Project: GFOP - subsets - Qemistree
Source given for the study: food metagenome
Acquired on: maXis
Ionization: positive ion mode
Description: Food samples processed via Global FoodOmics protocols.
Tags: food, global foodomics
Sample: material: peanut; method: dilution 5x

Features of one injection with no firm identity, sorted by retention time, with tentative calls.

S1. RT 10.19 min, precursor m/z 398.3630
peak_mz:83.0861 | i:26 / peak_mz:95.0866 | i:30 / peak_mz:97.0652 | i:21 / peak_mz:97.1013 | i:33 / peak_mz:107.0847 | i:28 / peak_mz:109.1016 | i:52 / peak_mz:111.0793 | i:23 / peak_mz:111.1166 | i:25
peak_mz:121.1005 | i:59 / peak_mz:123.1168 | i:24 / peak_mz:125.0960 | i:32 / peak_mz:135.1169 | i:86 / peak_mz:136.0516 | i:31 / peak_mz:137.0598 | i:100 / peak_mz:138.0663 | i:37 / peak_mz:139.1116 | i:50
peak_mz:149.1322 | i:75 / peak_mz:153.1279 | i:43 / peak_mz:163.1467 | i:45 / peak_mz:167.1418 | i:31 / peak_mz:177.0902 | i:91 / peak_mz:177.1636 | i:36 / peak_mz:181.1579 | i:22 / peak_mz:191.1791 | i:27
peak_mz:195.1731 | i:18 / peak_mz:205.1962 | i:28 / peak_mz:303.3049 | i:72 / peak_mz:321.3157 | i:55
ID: Tentatively acetyl docos-13-enoate, CCCCCCCCC=CCCCCCCCCCCCC(=O)OC(C)=O or a related isomer (C24H44O3, [M+NH4]+).
Possible structures for C24H44O3 [M+NH4]+ (probability): acetyl docos-13-enoate, CCCCCCCCC=CCCCCCCCCCCCC(=O)OC(C)=O (0.67); other (0.33)
Assigned peaks: 83.0861 = C6H11+; 97.0652 = C6H9O+; 97.1013 = C7H13+; 107.0847 = C8H11+; 109.1016 = C8H13+; 111.1166 = C8H15+; 121.1005 = C9H13+; 123.1168 = C9H15+; 125.0960 = C8H13O+; 135.1169 = C10H15+; 137.0598 = C8H9O2+; 139.1116 = C9H15O+; 149.1322 = C11H17+; 153.1279 = C10H17O+; 177.1636 = C13H21+; 181.1579 = C12H21O+; 191.1791 = C14H23+; 303.3049 = C22H39+ loss of C2H9NO3; 321.3157 = C22H41O+ loss of C2H7NO2

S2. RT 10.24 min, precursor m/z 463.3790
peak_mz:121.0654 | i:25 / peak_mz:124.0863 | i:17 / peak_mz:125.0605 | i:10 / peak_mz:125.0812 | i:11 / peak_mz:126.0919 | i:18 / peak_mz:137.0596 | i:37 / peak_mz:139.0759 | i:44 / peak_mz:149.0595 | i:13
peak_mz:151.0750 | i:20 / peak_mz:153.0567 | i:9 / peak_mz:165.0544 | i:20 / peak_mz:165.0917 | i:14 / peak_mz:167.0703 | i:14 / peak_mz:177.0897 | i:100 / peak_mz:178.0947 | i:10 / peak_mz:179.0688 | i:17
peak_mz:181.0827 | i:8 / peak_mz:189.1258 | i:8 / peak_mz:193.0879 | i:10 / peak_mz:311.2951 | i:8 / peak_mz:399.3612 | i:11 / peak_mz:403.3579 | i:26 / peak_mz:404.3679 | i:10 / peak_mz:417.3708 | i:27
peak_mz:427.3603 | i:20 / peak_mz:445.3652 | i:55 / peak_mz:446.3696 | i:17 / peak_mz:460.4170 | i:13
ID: Ion C29H51O4+, likely [M+H]+ of C29H50O4; structure open.

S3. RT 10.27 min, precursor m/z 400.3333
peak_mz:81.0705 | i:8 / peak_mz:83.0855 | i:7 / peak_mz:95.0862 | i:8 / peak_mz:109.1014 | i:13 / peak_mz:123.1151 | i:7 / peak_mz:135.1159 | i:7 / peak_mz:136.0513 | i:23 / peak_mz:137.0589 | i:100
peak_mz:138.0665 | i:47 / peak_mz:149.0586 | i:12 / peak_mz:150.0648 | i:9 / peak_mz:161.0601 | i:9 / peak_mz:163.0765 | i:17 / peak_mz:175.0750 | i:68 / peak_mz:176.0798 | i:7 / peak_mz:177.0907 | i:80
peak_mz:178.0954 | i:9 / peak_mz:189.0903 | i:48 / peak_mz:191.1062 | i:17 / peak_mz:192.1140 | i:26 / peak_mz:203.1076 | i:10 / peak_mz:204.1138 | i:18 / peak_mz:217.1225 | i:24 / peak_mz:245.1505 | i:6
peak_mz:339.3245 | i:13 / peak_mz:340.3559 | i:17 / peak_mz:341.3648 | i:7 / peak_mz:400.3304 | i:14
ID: Fragments with one fitting formula: 109.1014 C8H13+, 95.0862 C7H11+, 83.0855 C6H11+, 81.0705 C6H9+.

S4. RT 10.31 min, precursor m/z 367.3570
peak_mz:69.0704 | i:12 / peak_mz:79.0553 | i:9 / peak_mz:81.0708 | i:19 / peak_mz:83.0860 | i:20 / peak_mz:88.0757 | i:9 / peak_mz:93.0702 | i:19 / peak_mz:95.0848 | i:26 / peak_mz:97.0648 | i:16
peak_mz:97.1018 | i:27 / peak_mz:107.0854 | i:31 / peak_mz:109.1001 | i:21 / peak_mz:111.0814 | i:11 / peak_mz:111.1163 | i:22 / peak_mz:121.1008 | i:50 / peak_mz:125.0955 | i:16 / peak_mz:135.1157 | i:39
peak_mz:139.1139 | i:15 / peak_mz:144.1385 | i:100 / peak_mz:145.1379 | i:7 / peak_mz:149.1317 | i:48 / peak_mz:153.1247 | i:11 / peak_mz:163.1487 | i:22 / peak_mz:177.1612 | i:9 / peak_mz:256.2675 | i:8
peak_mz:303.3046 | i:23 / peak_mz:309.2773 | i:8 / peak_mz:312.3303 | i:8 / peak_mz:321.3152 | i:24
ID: Ion formula C24H47O2+; adduct and structure open.
Assigned peaks: 69.0704 = C5H9+; 81.0708 = C6H9+; 83.0860 = C6H11+; 93.0702 = C7H9+; 95.0848 = C7H11+; 97.0648 = C6H9O+; 97.1018 = C7H13+; 107.0854 = C8H11+; 111.0814 = C7H11O+; 111.1163 = C8H15+; 121.1008 = C9H13+; 125.0955 = C8H13O+; 149.1317 = C11H17+; 163.1487 = C12H19+; 303.3046 = C22H39+ loss of C2H8O2; 321.3152 = C22H41O+ loss of C2H6O

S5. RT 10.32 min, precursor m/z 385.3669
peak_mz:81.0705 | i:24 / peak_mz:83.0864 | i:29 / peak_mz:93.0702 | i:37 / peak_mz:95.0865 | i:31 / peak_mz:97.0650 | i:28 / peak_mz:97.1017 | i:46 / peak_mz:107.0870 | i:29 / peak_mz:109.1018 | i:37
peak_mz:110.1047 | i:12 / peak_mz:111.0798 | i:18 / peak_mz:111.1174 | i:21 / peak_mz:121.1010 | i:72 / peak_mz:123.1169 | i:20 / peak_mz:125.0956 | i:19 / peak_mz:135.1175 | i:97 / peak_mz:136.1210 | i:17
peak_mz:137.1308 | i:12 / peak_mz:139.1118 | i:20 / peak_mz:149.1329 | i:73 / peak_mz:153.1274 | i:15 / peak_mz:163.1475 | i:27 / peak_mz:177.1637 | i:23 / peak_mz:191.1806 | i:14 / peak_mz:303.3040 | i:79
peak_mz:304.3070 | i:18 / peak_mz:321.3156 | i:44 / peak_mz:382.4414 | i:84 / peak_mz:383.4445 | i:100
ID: Tentative composition C24H49O3+. Another ion of the same compound would help confirm this.
Assigned peaks: 81.0705 = C6H9+; 83.0864 = C6H11+; 93.0702 = C7H9+; 95.0865 = C7H11+; 97.0650 = C6H9O+; 97.1017 = C7H13+; 109.1018 = C8H13+; 111.0798 = C7H11O+; 111.1174 = C8H15+; 121.1010 = C9H13+; 123.1169 = C9H15+; 125.0956 = C8H13O+; 135.1175 = C10H15+; 139.1118 = C9H15O+; 149.1329 = C11H17+; 153.1274 = C10H17O+; 163.1475 = C12H19+; 177.1637 = C13H21+; 303.3040 = C22H39+ loss of C2H10O3; 321.3156 = C22H41O+ loss of C2H8O2

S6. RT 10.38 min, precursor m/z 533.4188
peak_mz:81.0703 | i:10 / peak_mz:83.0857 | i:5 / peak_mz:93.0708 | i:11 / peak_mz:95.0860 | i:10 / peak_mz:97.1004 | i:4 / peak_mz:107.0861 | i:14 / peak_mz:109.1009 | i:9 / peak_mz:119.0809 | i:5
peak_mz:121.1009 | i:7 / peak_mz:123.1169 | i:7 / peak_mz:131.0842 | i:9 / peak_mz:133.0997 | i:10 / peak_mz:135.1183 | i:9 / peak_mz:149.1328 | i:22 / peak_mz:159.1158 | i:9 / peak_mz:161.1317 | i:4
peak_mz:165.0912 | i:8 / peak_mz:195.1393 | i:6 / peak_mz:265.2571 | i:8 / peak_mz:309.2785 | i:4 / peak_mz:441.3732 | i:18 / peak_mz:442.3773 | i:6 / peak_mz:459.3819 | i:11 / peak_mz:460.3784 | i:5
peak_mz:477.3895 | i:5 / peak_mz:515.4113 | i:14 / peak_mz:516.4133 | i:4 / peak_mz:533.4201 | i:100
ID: Fragments with one fitting formula: 161.1317 C12H17+, 149.1328 C11H17+, 123.1169 C9H15+, 121.1009 C9H13+, 119.0809 C4H11N2O2+, 109.1009 C8H13+, 107.0861 C8H11+, 97.1004 C7H13+, 95.0860 C7H11+, 83.0857 C6H11+, 81.0703 C6H9+.

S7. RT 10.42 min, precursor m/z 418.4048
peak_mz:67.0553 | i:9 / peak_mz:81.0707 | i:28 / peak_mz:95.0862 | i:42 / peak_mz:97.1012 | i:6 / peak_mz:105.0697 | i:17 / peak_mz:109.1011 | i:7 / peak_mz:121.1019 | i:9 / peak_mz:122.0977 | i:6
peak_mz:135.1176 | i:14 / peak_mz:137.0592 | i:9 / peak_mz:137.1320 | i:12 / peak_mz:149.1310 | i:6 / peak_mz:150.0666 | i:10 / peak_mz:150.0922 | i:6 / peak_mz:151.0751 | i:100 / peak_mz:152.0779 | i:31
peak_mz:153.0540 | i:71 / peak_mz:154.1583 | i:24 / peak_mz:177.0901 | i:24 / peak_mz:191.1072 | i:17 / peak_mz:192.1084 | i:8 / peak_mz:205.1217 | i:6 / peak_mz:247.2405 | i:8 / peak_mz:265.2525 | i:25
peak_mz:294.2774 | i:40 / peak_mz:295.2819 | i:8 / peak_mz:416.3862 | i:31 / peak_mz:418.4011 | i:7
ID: Tentative composition C28H52NO+. A better scan would help confirm this. Some main peaks are unassigned, so the spectrum may be mixed.

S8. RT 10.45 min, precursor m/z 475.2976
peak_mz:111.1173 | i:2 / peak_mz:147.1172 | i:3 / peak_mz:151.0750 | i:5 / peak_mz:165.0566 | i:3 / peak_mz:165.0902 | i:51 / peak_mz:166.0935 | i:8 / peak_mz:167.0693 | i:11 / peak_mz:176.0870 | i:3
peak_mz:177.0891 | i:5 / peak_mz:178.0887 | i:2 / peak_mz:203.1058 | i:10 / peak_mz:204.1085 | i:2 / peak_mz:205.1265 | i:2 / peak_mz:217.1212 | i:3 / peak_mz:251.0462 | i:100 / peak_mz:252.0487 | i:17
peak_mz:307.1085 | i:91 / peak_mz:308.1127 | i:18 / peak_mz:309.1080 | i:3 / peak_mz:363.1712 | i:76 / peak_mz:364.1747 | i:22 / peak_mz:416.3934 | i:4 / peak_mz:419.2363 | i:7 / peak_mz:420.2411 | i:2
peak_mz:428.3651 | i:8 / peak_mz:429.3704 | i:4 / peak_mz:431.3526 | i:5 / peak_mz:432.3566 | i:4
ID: Ion C28H44O4P+, likely [M+H]+ of C28H43O4P; structure open. A better scan would help confirm this.
Possible structures for C28H43O4P [M+H]+ (probability): bis(2,4-ditert-butylphenyl) hydrogen phosphate, CC(C)(C)c1ccc(OP(=O)(O)Oc2ccc(C(C)(C)C)cc2C(C)(C)C)c(C(C)(C)C)c1 (0.30); bis(2,6-ditert-butylphenyl) hydrogen phosphate, CC(C)(C)c1cccc(C(C)(C)C)c1OP(=O)(O)Oc1c(C(C)(C)C)cccc1C(C)(C)C (0.06); CC(C)(C)CC(C)(C)c1ccc(OP(=O)(O)Oc2ccc(C(C)(C)CC(C)(C)C)cc2)cc1 (0.03); bis(3,5-ditert-butylphenyl) hydrogen phosphate, CC(C)(C)c1cc(OP(=O)(O)Oc2cc(C(C)(C)C)cc(C(C)(C)C)c2)cc(C(C)(C)C)c1 (0.03); other (0.58)
Assigned peaks: 251.0462 = C12H12O4P+; 307.1085 = C16H20O4P+ loss of C12H24; 363.1712 = C20H28O4P+ loss of C8H16; 419.2363 = C24H36O4P+ loss of C4H8

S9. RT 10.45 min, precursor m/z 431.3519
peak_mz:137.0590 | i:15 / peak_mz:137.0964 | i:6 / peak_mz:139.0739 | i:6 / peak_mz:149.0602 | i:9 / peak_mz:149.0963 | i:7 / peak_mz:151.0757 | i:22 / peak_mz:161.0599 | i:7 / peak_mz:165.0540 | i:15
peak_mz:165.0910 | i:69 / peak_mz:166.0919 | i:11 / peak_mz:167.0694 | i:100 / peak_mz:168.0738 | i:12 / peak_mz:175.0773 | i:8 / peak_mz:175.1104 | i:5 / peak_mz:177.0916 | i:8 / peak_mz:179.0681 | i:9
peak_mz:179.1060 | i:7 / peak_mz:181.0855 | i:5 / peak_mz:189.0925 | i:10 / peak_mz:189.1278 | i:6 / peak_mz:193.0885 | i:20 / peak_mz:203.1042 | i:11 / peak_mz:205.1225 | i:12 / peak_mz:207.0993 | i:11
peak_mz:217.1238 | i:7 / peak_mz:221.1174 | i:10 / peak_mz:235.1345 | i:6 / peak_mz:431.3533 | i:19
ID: Fragments with one fitting formula: 151.0757 C9H11O2+, 149.0963 C10H13O+, 137.0964 C9H13O+.

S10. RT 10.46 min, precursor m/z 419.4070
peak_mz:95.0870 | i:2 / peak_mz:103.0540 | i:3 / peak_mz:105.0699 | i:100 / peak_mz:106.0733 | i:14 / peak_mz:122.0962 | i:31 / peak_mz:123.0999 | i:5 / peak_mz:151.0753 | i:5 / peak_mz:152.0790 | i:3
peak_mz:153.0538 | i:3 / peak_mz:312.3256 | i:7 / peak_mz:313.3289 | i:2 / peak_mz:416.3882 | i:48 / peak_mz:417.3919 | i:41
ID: Fragments with one fitting formula: 122.0962 C8H12N+, 105.0699 C8H9+.

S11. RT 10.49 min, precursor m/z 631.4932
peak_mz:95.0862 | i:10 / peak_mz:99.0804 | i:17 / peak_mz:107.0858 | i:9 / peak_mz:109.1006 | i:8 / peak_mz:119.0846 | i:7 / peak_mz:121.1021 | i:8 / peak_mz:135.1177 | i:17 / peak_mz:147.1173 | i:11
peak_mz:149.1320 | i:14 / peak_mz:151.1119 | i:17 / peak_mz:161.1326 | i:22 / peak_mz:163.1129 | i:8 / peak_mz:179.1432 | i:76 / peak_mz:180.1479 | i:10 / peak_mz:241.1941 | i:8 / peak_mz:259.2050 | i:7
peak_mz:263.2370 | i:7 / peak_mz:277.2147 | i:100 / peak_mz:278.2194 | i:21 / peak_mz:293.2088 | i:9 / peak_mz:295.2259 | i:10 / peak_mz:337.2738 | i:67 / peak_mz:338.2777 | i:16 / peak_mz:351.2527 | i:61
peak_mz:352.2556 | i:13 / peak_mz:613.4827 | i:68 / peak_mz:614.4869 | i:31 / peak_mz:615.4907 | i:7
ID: Ion formula C39H67O6+; adduct and structure open.
Assigned peaks: 95.0862 = C7H11+; 99.0804 = C6H11O+; 107.0858 = C8H11+; 109.1006 = C8H13+; 119.0846 = C9H11+; 121.1021 = C9H13+; 135.1177 = C10H15+; 147.1173 = C11H15+; 149.1320 = C11H17+; 151.1119 = C10H15O+; 161.1326 = C12H17+; 179.1432 = C12H19O+; 241.1941 = C18H25+; 259.2050 = C18H27O+; 263.2370 = C18H31O+; 295.2259 = C18H31O3+; 337.2738 = C21H37O3+; 351.2527 = C21H35O4+; 613.4827 = C39H65O5+ loss of H2O

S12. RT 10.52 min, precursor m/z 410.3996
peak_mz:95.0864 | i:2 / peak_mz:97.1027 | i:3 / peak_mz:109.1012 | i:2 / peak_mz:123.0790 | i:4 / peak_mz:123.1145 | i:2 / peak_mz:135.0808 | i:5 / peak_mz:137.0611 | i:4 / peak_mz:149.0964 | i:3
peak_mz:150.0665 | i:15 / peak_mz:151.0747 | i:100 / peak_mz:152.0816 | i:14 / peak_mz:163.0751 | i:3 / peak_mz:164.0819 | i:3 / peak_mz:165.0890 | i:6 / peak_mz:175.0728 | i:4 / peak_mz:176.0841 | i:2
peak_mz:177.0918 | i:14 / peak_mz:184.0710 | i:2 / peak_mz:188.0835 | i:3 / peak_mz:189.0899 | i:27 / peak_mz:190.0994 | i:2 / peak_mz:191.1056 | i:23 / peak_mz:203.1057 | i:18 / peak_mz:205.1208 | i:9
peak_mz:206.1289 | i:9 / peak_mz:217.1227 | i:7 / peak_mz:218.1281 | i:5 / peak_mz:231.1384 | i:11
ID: Fragments with one fitting formula: 152.0816 C7H10N3O+. Candidate ion formulas, none certain: C26H52NO2+ (34% of fragment height).

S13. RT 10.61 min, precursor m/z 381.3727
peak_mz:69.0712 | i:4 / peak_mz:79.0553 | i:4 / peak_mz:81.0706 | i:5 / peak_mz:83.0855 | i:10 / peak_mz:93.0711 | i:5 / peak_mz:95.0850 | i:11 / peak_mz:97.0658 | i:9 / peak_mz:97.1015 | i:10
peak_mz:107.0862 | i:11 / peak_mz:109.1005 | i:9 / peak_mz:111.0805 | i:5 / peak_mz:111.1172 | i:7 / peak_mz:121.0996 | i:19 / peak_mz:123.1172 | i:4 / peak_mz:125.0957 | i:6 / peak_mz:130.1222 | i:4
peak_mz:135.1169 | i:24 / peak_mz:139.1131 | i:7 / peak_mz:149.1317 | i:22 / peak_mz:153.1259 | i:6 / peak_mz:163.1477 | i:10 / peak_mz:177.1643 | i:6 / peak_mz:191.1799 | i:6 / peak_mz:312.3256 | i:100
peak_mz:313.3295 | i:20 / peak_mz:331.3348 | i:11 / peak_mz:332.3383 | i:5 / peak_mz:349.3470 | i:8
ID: Tentative composition C25H49O2+. Some main peaks are unassigned, so the spectrum may be mixed.

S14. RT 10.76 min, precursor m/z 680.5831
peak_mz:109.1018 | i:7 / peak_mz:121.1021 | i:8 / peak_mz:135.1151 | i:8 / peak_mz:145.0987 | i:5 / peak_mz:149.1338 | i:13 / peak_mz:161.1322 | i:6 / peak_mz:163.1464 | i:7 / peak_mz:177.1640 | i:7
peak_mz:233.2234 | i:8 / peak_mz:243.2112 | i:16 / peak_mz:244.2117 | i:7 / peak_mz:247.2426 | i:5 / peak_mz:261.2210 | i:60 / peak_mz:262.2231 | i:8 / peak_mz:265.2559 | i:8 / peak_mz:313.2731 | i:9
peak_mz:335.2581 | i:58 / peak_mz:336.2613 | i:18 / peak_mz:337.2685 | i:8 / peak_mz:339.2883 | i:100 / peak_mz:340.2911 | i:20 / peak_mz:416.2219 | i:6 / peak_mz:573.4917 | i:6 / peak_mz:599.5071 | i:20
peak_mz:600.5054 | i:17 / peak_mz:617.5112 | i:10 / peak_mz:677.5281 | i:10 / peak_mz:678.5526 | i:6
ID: Fragments with one fitting formula: 161.1322 C12H17+, 109.1018 C8H13+.

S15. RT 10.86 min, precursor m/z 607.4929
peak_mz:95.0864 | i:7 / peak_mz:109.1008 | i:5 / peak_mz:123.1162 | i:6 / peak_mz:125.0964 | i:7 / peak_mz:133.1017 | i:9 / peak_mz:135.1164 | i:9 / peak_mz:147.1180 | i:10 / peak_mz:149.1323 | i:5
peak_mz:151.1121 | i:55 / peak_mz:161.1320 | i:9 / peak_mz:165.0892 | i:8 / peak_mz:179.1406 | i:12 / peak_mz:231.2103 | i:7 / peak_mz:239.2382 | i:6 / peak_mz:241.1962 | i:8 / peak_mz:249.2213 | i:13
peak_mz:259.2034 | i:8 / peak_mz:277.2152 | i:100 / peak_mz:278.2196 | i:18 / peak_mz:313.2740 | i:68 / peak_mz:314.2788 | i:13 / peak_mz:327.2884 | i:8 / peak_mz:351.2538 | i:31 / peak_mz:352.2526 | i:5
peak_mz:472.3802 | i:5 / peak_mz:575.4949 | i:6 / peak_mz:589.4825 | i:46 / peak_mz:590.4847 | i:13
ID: Tentative composition C37H67O6+.
Assigned peaks: 95.0864 = C7H11+; 109.1008 = C8H13+; 123.1162 = C9H15+; 125.0964 = C8H13O+; 133.1017 = C10H13+; 135.1164 = C10H15+; 149.1323 = C11H17+; 151.1121 = C10H15O+; 161.1320 = C12H17+; 231.2103 = C17H27+; 241.1962 = C18H25+; 249.2213 = C17H29O+; 277.2152 = C18H29O2+; 313.2740 = C19H37O3+; 327.2884 = C20H39O3+; 351.2538 = C21H35O4+; 589.4825 = C37H65O5+ loss of H2O

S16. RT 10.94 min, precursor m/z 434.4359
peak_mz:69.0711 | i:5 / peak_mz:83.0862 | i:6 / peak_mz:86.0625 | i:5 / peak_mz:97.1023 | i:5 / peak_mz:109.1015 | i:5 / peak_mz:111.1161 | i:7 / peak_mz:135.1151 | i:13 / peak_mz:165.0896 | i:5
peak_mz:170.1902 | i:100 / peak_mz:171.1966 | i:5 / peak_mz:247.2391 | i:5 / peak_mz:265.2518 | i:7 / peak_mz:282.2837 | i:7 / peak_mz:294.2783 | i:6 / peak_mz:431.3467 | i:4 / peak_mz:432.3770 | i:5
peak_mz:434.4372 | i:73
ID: Tentative composition C29H56NO+.
Assigned peaks: 83.0862 = C6H11+; 109.1015 = C8H13+; 111.1161 = C8H15+; 170.1902 = C11H24N+; 265.2518 = C18H33O+ loss of C11H23N; 294.2783 = C19H36NO+ loss of C10H20; 434.4372 = C29H56NO+ precursor

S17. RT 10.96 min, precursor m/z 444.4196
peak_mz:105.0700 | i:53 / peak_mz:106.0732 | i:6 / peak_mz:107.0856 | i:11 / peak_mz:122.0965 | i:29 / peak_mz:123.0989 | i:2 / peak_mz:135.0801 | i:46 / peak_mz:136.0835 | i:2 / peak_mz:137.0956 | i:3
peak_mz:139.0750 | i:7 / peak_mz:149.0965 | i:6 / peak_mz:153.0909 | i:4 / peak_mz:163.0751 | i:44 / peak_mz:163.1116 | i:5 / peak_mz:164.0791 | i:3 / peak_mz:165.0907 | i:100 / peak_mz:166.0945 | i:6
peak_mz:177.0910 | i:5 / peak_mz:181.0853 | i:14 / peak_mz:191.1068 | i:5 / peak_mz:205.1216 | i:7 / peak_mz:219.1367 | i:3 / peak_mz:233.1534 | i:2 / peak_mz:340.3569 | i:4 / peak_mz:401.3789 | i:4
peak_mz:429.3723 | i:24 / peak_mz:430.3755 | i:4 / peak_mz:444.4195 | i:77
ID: Ion formula C30H54NO+; adduct and structure open. A better scan would help confirm this.

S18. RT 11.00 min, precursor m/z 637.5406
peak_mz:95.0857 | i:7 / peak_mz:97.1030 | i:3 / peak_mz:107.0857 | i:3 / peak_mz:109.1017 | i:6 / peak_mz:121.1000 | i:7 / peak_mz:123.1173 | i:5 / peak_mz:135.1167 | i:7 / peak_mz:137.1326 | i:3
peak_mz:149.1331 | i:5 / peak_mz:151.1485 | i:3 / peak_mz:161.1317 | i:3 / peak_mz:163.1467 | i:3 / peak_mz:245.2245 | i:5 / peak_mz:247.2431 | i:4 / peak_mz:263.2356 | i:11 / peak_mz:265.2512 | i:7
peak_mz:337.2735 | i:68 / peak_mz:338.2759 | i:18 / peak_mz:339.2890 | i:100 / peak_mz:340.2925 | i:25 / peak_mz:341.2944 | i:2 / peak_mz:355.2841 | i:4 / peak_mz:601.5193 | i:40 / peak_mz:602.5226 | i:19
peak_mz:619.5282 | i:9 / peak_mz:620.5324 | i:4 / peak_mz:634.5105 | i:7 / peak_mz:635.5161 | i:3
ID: Tentative composition C39H73O6+.
Assigned peaks: 95.0857 = C7H11+; 109.1017 = C8H13+; 123.1173 = C9H15+; 135.1167 = C10H15+; 149.1331 = C11H17+; 247.2431 = C18H31+; 337.2735 = C21H37O3+; 339.2890 = C21H39O3+; 601.5193 = C39H69O4+ loss of 2 H2O; 619.5282 = C39H71O5+ loss of H2O

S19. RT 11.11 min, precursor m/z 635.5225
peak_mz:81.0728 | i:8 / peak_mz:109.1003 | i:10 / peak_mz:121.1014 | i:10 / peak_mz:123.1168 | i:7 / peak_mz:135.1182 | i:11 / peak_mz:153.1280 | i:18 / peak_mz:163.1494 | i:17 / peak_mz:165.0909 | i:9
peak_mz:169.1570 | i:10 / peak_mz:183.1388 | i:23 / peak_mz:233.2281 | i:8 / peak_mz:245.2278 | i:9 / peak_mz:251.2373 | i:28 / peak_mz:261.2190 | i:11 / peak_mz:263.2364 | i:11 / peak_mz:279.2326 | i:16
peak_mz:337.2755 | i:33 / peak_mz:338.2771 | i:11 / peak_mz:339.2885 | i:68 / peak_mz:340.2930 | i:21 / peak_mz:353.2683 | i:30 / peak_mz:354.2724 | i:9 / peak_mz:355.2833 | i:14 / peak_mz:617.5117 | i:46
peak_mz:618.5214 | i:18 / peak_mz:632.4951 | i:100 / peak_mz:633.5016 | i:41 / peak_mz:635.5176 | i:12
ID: Ion formula C39H71O6+; adduct and structure open.
Assigned peaks: 109.1003 = C8H13+; 121.1014 = C9H13+; 123.1168 = C9H15+; 153.1280 = C10H17O+; 165.0909 = C10H13O2+; 183.1388 = C11H19O2+; 251.2373 = C17H31O+; 263.2364 = C18H31O+; 279.2326 = C18H31O2+; 339.2885 = C21H39O3+; 353.2683 = C21H37O4+; 355.2833 = C21H39O4+; 617.5117 = C39H69O5+ loss of H2O; 618.5214 = C39H70O5+•; 635.5176 = C39H71O6+ precursor
